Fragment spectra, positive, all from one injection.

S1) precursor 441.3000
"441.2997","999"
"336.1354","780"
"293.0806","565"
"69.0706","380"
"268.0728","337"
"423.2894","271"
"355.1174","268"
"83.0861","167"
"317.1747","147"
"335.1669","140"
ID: Tentative composition C28H41O4+. Retention 50.1 min.

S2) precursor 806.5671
"146.9818","999" <C2H5NaO4P+>
"623.5005","862"
"86.0970","353" <C5H12N+>
"747.4926","217" <C41H73NaO8P+ (loss of C3H9N)>
"601.5184","189"
"622.4875","85"
"624.5034","81"
"184.0734","67"
"806.5687","63" <C44H82NNaO8P+ (precursor)>
"89.0602","32"
ID: Tentative composition C44H82NNaO8P+. Class: Glycerophospholipids. Retention 50.2 min.

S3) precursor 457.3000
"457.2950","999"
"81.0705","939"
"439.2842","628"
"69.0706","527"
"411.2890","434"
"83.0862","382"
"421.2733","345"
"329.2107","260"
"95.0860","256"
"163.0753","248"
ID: Small ions: 95.0860 C7H11+, 83.0862 C6H11+, 81.0705 C6H9+, 69.0706 C5H9+. No formula scored well. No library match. Retention 50.3 min.

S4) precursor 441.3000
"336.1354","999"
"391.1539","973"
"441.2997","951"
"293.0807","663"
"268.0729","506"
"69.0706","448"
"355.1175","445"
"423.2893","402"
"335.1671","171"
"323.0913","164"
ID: Tentative composition C28H41O4+. Much of the strong signal is not assigned to this ion. Retention 50.5 min.

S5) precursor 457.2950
"457.2941","999" <C28H41O5+ (precursor)>
"411.2892","797" <C27H39O3+ (loss of CH2O2)>
"439.2841","731" <C28H39O4+ (loss of H2O)>
"421.2735","611" <C28H37O3+ (loss of 2 H2O)>
"69.0706","591" <C5H9+>
"393.2787","491" <C27H37O2+ (loss of CH2O2 + H2O)>
"83.0861","392" <C6H11+>
"81.0705","309" <C6H9+>
"161.1324","269" <C12H17+>
"163.0753","248" <C10H11O2+>
ID: C28H41O5+; most likely C28H40O5 as [M+H]+. No structure assigned. Retention 50.6 min.
Candidates for C28H40O5 [M+H]+, with the chance of each: CC(C)C(C)C=CC(C)C1CCC2(O)C3=CC(=O)C4C5(O)CCC4(C)C3(CCC12C)OC5=O: 0.07 | CC(C)C(C)C=CC(C)C1CCC2(C3=CC(O)C4=CC(O)CCC4(C)C3=O)OC(=O)CC12C: 0.07 | other: 0.86

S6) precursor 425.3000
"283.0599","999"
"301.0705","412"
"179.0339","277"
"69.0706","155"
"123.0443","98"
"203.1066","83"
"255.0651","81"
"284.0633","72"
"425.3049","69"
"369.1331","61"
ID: Small ions: 123.0443 C7H7O2+, 69.0706 C5H9+. No formula scored well. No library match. Retention 50.8 min.

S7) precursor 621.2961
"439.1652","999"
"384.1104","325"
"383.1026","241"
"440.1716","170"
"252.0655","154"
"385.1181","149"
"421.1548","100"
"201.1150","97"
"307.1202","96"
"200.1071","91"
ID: Candidate ion formulas, none certain: C38H41N2O6+ 0.12. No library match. Retention 50.8 min.

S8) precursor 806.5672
"146.9818","999" <C2H5NaO4P+>
"623.5005","843"
"86.0970","321" <C5H12N+>
"601.5187","230"
"747.4931","204" <C41H73NaO8P+ (loss of C3H9N)>
"329.2473","158"
"330.2509","143"
"806.5685","81" <C44H82NNaO8P+ (precursor)>
"622.4871","77"
"184.0734","70"
ID: Tentative composition C44H82NNaO8P+. Class: Glycerophospholipids. Retention 50.9 min.

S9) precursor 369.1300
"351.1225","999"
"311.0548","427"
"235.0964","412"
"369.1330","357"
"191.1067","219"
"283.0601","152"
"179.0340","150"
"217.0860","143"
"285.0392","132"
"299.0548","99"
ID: Reads as calcium adduct ion (CaC13H26N2O6Na+). Retention 51.0 min.

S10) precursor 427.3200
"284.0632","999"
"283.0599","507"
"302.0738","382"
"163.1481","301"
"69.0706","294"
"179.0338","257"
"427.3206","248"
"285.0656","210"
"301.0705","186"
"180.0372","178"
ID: Small ions: 163.1481 C12H19+, 69.0706 C5H9+. No formula scored well. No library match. Retention 51.0 min.

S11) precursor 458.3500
"315.1800","999" <C16H27O6+ (loss of C9H21N)>
"133.0860","604"
"89.0603","505"
"165.0911","482" <C10H13O2+>
"69.0706","403" <C5H9+>
"121.0650","284" <C8H9O+>
"209.1173","280" <C12H17O3+>
"291.2318","253"
"71.0863","203" <C5H11+>
"83.0861","168" <C6H11+>
ID: Tentatively CCCCCCCCCc1ccc(OCCOCCOCCOCCOCCO)cc1 or a related isomer (C25H44O6, [M+NH4]+). Class: Benzene and substituted derivatives. Retention 51.0 min.
Candidates for C25H44O6 [M+NH4]+, with the chance of each: CCCCCCC(C)(C)c1ccc(OCCOCCOCCOCCOCCO)cc1: 0.28 | CCCCCCCCCc1ccc(OCCOCCOCCOCCOCCO)cc1: 0.14 | other: 0.58

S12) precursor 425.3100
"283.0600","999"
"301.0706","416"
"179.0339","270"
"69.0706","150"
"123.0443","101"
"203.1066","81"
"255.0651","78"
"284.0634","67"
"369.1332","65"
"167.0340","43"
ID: Small ions: 123.0443 C7H7O2+, 69.0706 C5H9+. No formula scored well. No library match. Retention 51.1 min.

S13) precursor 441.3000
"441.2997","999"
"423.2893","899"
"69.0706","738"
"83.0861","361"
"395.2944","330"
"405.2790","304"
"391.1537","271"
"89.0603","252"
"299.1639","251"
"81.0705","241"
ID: Neutral losses: H2O to 423.2893, 2 H2O to 405.2790, CH2O2 to 395.2944. Small ions: 89.0603 C4H9O2+, 83.0861 C6H11+, 81.0705 C6H9+, 69.0706 C5H9+. Often a marker: 89.0603 (polyethylene glycol unit); isomers are possible. No formula scored well. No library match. Retention 51.1 min.

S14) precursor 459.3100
"69.0706","999" <C5H9+>
"125.1326","704" <C9H17+>
"179.1067","637" <C11H15O2+>
"83.0861","540" <C6H11+>
"315.1801","446"
"133.0860","368"
"441.2989","350"
"165.0910","276" <C10H13O2+>
"89.0603","264"
"111.0808","242" <C7H11O+>
ID: C28H43O5+; most likely C28H42O5 as [M+H]+. No structure assigned. Retention 51.2 min.

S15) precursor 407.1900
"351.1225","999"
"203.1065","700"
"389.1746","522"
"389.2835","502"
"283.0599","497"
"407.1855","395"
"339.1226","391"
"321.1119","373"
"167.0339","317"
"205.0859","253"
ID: Reads as calcium adduct ion (CaC16H35N2O5S+). Retention 51.2 min.

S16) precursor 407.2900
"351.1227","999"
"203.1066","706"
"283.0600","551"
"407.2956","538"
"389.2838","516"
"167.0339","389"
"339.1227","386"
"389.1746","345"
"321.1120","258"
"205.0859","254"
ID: No formula scored well. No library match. Retention 51.3 min.

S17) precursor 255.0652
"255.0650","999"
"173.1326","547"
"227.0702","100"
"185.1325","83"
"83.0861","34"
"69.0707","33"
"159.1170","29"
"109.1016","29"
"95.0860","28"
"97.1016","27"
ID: Composition C15H11O4+; not identified further. May be an in-source fragment. Retention 51.4 min.

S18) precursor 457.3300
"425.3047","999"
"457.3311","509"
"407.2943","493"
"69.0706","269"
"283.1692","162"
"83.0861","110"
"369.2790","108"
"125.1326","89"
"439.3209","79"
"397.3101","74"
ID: Neutral losses: CH4O to 425.3047. Candidate ion formulas, none certain: C29H45O4+ 0.83. Assuming C29H45O4+: assigned ions: 439.3209 C29H43O3+, 425.3047 C28H41O3+, 407.2943 C28H39O2+, 397.3101 C27H41O2+, 369.2790 C25H37O2+, 283.1692 C19H23O2+, 125.1326 C9H17+, 83.0861 C6H11+, 69.0706 C5H9+. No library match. Retention 51.4 min.

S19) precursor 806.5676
"146.9817","999" <C2H5NaO4P+>
"623.5002","905"
"86.0970","327" <C5H12N+>
"601.5184","222"
"747.4925","195"
"330.2505","134"
"184.0732","111"
"329.2472","110"
"806.5667","81" <C44H82NNaO8P+ (precursor)>
"622.4874","73"
ID: Tentative composition C44H82NNaO8P+. Class: Glycerophospholipids. Retention 51.6 min.

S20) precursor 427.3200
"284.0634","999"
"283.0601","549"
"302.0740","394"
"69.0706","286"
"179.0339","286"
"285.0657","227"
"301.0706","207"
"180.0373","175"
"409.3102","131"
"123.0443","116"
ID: Tentative composition C28H43O3+. This scan alone may not settle the call. Much of the strong signal is not assigned to this ion. Retention 51.6 min.

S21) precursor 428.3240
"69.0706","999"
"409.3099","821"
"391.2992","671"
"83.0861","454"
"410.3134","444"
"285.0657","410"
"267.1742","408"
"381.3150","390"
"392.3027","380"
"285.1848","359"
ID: Neutral losses: H2O to 410.3134, 2 H2O to 392.3027. Small ions: 83.0861 C6H11+, 69.0706 C5H9+. No formula scored well. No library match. Retention 51.7 min.

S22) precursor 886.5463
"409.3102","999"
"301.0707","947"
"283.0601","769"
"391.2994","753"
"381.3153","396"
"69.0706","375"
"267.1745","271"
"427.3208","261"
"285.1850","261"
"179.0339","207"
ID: Small ions: 69.0706 C5H9+. No formula scored well. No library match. Retention 51.9 min.

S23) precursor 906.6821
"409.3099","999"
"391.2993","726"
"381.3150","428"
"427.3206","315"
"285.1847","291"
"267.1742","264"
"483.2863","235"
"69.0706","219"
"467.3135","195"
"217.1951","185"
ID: Small ions: 69.0706 C5H9+. No formula scored well. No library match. Retention 51.9 min.

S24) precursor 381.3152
"381.3148","999" <C27H41O+ (precursor)>
"98.9846","778"
"256.1819","455" <C18H24O+•>
"69.0706","448" <C5H9+>
"255.1741","417" <C18H23O+ (loss of C9H18)>
"363.3046","297" <C27H39+ (loss of H2O)>
"257.1898","220" <C18H25O+ (loss of C9H16)>
"83.0861","210" <C6H11+>
"239.1792","165" <C18H23+ (loss of C9H18O)>
"163.1118","130" <C11H15O+>
ID: Tentative composition C27H41O+. Retention 52.0 min.
Candidates, with the chance of each: CC(C)=CCCC(C)C1CCC2C3=CCC4CC(=O)C=CC4(C)C3CCC21C as [M+H]+: 0.10 | Secalciferol, C=C1CCC(O)CC1=CC=C1CCCC2(C)C1CCC2C(C)CCC(O)C(C)(C)O as [M+H-2H2O]+: 0.07 | CC(C)=CCCC(C)C1CCC2C3C=CC4=CC(=O)CCC4(C)C3CCC12C as [M+H]+: 0.07 | other: 0.76

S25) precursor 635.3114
"379.1411","999" <C22H21NO5+•>
"510.1786","809" <C30H26N2O6+•>
"566.2410","630" <C34H34N2O6+•>
"127.0755","448" <C7H11O2+>
"378.1335","437" <C22H20NO5+>
"200.1070","285" <C13H14NO+>
"511.1851","272"
"435.2038","237" <C26H29NO5+•>
"380.1461","124"
"567.2455","91"
ID: Tentative composition C39H43N2O6+. Retention 52.2 min.

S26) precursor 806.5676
"146.9817","999" <C2H5NaO4P+>
"623.5004","879"
"86.0970","351" <C5H12N+>
"601.5186","240"
"747.4927","201" <C41H73NaO8P+ (loss of C3H9N)>
"184.0734","113"
"806.5660","93" <C44H82NNaO8P+ (precursor)>
"622.4893","85"
"624.5034","77"
"329.2473","40"
ID: Tentative composition C44H82NNaO8P+. Class: Glycerophospholipids. Retention 52.3 min.

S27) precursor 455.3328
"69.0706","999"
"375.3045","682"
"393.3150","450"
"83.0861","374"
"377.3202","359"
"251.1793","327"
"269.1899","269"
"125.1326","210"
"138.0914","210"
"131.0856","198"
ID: Small ions: 131.0856 C10H11+, 125.1326 C9H17+, 83.0861 C6H11+, 69.0706 C5H9+. Candidate ion formulas, none certain: C33H43O+ 0.30. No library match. Retention 52.3 min.

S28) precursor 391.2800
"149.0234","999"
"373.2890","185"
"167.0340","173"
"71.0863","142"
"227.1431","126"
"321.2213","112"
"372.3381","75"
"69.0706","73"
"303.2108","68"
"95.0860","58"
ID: Small ions: 95.0860 C7H11+, 71.0863 C5H11+, 69.0706 C5H9+. No formula scored well. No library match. Retention 52.3 min.

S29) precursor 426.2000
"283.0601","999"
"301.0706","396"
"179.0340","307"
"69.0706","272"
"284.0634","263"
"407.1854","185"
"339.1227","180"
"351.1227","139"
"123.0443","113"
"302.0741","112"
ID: C25H29O6+; most likely C25H28O6 as [M+H]+. No structure assigned. The selected precursor is its M+1 isotope peak. Retention 52.4 min.

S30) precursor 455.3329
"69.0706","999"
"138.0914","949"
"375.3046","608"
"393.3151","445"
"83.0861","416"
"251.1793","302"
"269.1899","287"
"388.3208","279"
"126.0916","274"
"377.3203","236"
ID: Small ions: 126.0916 C7H12NO+, 83.0861 C6H11+, 69.0706 C5H9+. No formula scored well. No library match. Retention 52.6 min.

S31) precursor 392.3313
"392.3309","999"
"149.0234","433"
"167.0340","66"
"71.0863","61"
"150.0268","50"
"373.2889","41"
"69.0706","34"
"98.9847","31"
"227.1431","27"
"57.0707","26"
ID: Small ions: 71.0863 C5H11+, 69.0706 C5H9+, 57.0707 C4H9+. No formula scored well. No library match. Retention 52.6 min.

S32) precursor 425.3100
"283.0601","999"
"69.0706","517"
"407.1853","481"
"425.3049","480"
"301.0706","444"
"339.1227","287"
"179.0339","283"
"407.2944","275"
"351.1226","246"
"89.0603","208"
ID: Tentative composition C21H45O8+. This spectrum alone may not be enough to confirm it. Much of the strong signal is not assigned to this ion. Retention 52.7 min.

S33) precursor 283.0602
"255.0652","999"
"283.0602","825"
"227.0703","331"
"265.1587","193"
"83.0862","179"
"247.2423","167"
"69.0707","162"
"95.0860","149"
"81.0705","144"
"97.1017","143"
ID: Composition C16H11O5+; not identified further. Retention 52.8 min.

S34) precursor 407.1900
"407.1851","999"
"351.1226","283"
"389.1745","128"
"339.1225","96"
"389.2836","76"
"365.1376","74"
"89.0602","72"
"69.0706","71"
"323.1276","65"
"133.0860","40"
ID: Small ions: 89.0602 C4H9O2+, 69.0706 C5H9+. Often a marker: 89.0602 (polyethylene glycol unit); isomers are possible. No formula scored well. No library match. Retention 52.8 min.

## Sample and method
Source: Aspergillus nidulans
Acquired on: Q Exactive
Study design: Aspergillus nidulans wild type is compared with a strain in which the histone deacetylase RpdA is knocked down, to see how HDAC loss changes the secondary metabolome. Three biological replicates of each strain were extracted with organic solvent.
Preparation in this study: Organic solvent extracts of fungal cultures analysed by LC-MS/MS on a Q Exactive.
Extract: organic solvent extract
Genotype: wild type
Strain: FGSC A4
Title: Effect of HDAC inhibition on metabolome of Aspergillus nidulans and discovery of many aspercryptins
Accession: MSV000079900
